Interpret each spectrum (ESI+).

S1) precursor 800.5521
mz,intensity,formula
313.2743,100,C19H37O3+
759.4666,26,
497.3111,26,C27H45O8+
545.4176,25,C34H57O5+
587.4632,24,C37H63O5+
239.1807,23,C18H23+
331.2244,23,C21H31O3+
588.4777,22,C40H62NO2+
257.1885,19,C18H25O+
117.0714,19,
-> Ion formula probably C43H78NO12+. Another ion of the same compound would help confirm this. Eluted at 9.6 min.

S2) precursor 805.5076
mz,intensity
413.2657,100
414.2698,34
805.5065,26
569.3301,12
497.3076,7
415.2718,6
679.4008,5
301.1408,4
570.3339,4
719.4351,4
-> Ion formula probably C43H74NaO12+. This scan alone may not settle the call. Eluted at 9.8 min.

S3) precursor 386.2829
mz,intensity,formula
386.2852,100,C28H36N+ (precursor)
134.0961,31,C9H12N+
314.1897,20,C23H24N+ loss of C5H12
134.0748,6,
135.1027,5,
274.1624,4,
-> Likely formula C28H35N ([M+H]+, ion C28H36N+). Class: Benzene and substituted derivatives. This scan alone may not settle the call. Eluted at 9.8 min.

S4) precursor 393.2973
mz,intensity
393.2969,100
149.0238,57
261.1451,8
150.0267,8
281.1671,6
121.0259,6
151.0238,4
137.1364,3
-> Composition C22H42NaO4+; not identified further. Another ion of the same compound would help confirm this. Eluted at 9.9 min.

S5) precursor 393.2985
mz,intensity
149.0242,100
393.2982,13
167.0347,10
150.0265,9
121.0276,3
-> Likely formula C22H42O4 ([M+Na]+, ion C22H42NaO4+). Eluted at 10.0 min.

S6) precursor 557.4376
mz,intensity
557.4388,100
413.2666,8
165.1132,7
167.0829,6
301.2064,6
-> Ion formula probably C30H62NaO7+. Another ion of the same compound would help confirm this. Eluted at 10.2 min.

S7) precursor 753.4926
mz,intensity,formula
753.4929,100,C38H74O12P+ (precursor)
709.5007,4,C37H74O10P+ loss of CO2
365.1364,2,
413.2619,2,
313.2745,2,C19H37O3+
554.3887,1,
590.4816,1,C37H67O3P+•
233.0790,1,C6H18O7P+
713.5200,1,
171.1119,1,
-> Tentatively the lipid PI O-29:1 (C38H73O12P, [M+H]+). This scan alone may not settle the call. Eluted at 10.3 min.

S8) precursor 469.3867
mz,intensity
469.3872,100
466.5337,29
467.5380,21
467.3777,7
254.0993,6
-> Ion formula probably C26H54NaO5+. Another ion of the same compound would help confirm this. Eluted at 10.3 min.

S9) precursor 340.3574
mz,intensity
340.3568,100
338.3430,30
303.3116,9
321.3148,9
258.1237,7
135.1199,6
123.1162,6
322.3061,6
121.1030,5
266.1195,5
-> Ion formula probably C22H46NO+. Eluted at 10.4 min.

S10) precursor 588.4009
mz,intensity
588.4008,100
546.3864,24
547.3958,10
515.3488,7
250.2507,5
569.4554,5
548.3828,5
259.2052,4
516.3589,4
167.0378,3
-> Ranked ion formulas (unconfirmed): C29H60NNaO7P+ 0.46. Eluted at 10.6 min.

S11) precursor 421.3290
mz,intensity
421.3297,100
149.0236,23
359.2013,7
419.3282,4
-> Ion formula probably C24H46NaO4+. Eluted at 10.7 min.

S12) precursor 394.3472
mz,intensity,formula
394.3471,100,C28H44N+ (precursor)
134.0964,29,C9H12N+
323.2586,4,C23H33N+•
322.2533,4,C23H32N+ from *C(C)(C)c1ccc(Nc2ccc(C(C)(C)CC(C)(C)C)cc2)cc1
135.0992,4,
324.2625,1,
111.1130,1,
355.2485,1,
170.1031,1,
158.9625,1,
-> [M+H]+ of C28H43N, probably DODPA, CC(C)(C)CC(C)(C)c1ccc(Nc2ccc(C(C)(C)CC(C)(C)C)cc2)cc1. Class: Benzene and substituted derivatives. Eluted at 11.0 min.
Chance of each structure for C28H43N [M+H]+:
- DODPA, CC(C)(C)CC(C)(C)c1ccc(Nc2ccc(C(C)(C)CC(C)(C)C)cc2)cc1: 70%
- CCCCCC(C)(C)c1ccc(Nc2ccc(C(C)(C)CCCCC)cc2)cc1: 12%
- CCC(C)(C)C(C)(C)c1ccc(Nc2ccc(C(C)(C)C(C)(C)CC)cc2)cc1: 4%
- other: 14%

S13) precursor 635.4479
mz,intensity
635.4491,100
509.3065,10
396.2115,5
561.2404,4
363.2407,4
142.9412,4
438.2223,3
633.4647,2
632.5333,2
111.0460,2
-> Composition C35H64NaO8+; not identified further. This scan alone may not settle the call. Eluted at 11.1 min.

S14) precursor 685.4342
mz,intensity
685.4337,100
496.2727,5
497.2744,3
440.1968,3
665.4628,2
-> Ion formula probably C42H63NaO4P+. Another ion of the same compound would help confirm this. Eluted at 11.2 min.

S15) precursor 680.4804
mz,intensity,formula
495.2652,100,C30H40O4P+ loss of C12H27N
663.4544,98,C42H64O4P+ loss of NH3
664.4547,56,
439.2023,50,C26H32O4P+
496.2696,38,
665.4567,24,
551.3281,24,C34H48O4P+ loss of C8H19N
607.3892,16,C38H56O4P+ loss of C4H11N
608.3931,13,
552.3289,11,
-> [M+NH4]+ of C42H63O4P, probably Tris(2,4-di-tert-butylphenyl)phosphate, CC(C)(C)c1ccc(OP(=O)(Oc2ccc(C(C)(C)C)cc2C(C)(C)C)Oc2ccc(C(C)(C)C)cc2C(C)(C)C)c(C(C)(C)C)c1. Class: Organic phosphoric acids and derivatives. Eluted at 11.2 min.
Chance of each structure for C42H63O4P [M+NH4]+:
- Tris(2,4-di-tert-butylphenyl)phosphate, CC(C)(C)c1ccc(OP(=O)(Oc2ccc(C(C)(C)C)cc2C(C)(C)C)Oc2ccc(C(C)(C)C)cc2C(C)(C)C)c(C(C)(C)C)c1: 78%
- other: 22%

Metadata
Sample origin: Cyanobacteria
Mass spectrometer: maXis
Dataset: Cyanobacteria Plate 32 33 34
